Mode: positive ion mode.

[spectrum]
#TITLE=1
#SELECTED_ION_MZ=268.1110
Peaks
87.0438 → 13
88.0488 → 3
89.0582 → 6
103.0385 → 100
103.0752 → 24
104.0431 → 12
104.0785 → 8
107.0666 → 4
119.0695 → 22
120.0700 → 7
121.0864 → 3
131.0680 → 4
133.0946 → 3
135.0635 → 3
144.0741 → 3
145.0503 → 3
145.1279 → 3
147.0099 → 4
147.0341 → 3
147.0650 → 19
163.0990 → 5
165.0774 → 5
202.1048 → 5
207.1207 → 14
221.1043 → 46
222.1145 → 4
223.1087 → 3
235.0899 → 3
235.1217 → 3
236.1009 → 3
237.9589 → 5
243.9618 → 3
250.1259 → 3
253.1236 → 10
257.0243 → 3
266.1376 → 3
Small ions: 87.0438 C4H7O2+. No confident formula. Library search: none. Elutes at 2.0 min.

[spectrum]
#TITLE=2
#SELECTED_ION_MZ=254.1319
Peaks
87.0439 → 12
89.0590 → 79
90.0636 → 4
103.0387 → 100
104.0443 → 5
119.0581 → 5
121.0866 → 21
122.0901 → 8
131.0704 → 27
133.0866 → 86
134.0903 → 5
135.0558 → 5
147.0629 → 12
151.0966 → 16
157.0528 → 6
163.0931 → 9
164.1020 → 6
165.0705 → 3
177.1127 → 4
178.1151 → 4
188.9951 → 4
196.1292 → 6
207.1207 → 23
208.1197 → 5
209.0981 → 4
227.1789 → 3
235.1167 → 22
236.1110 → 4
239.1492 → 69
Small ions: 89.0590 C4H9O2+. No confident formula. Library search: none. Elutes at 2.0 min.

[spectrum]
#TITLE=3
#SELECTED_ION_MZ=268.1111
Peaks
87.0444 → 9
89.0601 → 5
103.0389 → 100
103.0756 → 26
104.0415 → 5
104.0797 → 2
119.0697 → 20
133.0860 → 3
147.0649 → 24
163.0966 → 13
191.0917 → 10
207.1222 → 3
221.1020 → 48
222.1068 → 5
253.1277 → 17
Small ions: 103.0756 C5H11O2+, 89.0601 C4H9O2+, 87.0444 C4H7O2+. No confident formula. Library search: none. Elutes at 2.0 min.

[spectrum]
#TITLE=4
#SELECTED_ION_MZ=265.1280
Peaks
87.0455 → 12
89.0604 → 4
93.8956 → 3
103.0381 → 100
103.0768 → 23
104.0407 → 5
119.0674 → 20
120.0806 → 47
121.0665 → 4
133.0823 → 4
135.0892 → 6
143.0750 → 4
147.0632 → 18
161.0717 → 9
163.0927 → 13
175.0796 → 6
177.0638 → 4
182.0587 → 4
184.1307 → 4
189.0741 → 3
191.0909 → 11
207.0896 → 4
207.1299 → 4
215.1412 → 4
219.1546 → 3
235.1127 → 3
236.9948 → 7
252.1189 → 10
Small ions: 120.0806 C8H10N+, 103.0381 C4H7O3+. No confident formula. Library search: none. Elutes at 2.3 min.

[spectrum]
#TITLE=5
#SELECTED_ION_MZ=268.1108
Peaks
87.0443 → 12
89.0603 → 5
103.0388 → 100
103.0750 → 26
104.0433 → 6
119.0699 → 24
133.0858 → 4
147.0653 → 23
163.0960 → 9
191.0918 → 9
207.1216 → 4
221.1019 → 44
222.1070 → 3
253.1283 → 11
Small ions: 87.0443 C4H7O2+. No confident formula. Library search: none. Elutes at 2.1 min.

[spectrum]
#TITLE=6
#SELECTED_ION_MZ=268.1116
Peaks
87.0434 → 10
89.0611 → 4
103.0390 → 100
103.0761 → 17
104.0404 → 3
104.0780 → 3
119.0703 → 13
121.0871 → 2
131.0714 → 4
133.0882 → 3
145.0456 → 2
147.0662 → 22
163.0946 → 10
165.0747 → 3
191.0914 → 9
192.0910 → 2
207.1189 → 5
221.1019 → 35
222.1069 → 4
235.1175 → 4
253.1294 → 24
Small ions: 103.0761 C5H11O2+, 87.0434 C4H7O2+. No confident formula. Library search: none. Elutes at 2.0 min.

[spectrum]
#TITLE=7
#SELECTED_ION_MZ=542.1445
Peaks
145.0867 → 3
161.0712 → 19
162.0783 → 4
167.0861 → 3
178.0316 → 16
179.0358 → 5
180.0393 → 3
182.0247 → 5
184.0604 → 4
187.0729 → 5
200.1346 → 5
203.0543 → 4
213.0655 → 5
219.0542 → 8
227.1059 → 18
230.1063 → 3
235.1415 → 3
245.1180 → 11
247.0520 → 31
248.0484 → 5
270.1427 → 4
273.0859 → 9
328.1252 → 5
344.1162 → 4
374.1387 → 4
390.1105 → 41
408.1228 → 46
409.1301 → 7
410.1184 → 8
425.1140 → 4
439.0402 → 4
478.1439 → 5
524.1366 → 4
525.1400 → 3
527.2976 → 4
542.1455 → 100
No confident formula. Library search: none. Elutes at 2.2 min.

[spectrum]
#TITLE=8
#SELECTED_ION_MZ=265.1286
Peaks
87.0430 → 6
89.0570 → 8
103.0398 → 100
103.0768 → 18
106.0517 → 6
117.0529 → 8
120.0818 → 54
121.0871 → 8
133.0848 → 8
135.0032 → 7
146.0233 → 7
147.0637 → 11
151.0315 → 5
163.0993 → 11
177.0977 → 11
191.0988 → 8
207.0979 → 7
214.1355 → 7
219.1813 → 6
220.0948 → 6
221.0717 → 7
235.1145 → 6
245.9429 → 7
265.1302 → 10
Mass differences fit C6H10O5 to 103.0768. Small ions: 87.0430 C4H7O2+. No confident formula. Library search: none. Elutes at 2.3 min.

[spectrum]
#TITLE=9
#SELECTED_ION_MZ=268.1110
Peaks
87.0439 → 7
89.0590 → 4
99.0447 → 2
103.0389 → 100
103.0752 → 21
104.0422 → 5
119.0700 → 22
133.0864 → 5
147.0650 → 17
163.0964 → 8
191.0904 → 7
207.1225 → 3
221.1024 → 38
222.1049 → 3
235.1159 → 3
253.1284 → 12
Small ions: 87.0439 C4H7O2+. No confident formula. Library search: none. Elutes at 2.0 min.

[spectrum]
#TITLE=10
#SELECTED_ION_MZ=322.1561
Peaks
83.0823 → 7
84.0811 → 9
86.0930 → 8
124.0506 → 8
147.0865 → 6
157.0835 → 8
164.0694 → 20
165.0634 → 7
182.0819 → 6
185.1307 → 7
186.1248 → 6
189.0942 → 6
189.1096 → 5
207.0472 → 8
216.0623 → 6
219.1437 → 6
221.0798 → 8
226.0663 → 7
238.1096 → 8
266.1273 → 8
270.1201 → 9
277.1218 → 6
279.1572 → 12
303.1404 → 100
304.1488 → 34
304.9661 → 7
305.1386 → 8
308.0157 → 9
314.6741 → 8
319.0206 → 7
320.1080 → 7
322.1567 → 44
Tentative composition C19H20N3O2+. A better scan would help confirm this. Elutes at 2.1 min.

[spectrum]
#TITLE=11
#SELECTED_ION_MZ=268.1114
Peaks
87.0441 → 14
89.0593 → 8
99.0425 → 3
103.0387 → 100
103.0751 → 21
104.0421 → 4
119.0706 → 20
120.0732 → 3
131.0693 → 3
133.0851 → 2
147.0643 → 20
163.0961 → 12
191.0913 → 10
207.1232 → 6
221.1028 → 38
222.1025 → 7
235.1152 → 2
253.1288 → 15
Small ions: 89.0593 C4H9O2+, 87.0441 C4H7O2+. No confident formula. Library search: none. Elutes at 2.0 min.

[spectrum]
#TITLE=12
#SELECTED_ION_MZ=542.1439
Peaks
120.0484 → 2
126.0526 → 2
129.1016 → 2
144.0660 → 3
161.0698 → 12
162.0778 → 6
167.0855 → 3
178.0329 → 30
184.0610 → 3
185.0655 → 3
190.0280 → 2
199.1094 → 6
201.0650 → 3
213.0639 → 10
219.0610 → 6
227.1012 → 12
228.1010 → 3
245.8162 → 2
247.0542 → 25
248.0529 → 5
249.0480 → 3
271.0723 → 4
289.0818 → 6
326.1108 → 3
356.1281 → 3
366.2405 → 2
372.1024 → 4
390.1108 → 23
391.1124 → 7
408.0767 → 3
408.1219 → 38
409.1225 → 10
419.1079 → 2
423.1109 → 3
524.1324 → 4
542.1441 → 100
Mass differences fit H2O to 524.1324. Small ions: 144.0660 C6H10NO3+. No confident formula. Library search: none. Elutes at 2.2 min.

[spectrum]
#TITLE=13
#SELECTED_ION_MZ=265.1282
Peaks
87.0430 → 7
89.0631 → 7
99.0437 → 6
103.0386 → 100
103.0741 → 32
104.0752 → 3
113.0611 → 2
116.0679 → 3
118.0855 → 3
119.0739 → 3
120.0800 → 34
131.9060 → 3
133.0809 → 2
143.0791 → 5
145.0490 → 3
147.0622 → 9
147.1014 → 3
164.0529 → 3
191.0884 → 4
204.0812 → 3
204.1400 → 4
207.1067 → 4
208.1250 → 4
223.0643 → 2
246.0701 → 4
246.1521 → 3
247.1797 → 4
Mass differences fit C6H10O5 to 103.0741. Small ions: 120.0800 C8H10N+, 103.0386 C4H7O3+, 87.0430 C4H7O2+. No confident formula. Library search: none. Elutes at 2.3 min.

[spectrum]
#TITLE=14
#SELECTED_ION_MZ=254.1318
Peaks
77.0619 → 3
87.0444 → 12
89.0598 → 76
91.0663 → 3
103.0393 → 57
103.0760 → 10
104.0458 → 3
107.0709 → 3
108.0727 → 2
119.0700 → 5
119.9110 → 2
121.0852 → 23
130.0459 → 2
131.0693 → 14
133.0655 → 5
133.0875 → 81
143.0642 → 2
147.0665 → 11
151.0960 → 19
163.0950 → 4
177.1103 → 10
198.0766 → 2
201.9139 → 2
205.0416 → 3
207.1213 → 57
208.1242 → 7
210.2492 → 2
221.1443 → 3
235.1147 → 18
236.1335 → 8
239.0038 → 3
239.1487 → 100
No confident formula. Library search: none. Elutes at 2.0 min.

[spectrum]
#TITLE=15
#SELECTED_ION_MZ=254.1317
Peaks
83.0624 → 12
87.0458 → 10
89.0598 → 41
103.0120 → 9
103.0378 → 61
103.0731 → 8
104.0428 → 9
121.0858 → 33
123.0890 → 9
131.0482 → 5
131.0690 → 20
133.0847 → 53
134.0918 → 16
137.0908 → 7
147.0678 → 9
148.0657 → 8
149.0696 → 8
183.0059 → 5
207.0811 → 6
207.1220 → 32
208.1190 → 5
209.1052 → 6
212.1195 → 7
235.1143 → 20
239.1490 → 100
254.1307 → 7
Small ions: 103.0378 C4H7O3+. No confident formula. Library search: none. Elutes at 2.0 min.

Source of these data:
Sample origin: Homo sapiens
Instrument: maXis
Study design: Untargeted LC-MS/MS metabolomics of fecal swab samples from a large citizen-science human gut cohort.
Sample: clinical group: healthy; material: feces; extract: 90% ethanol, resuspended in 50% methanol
Project: AmericanGut3K dataset
Accession: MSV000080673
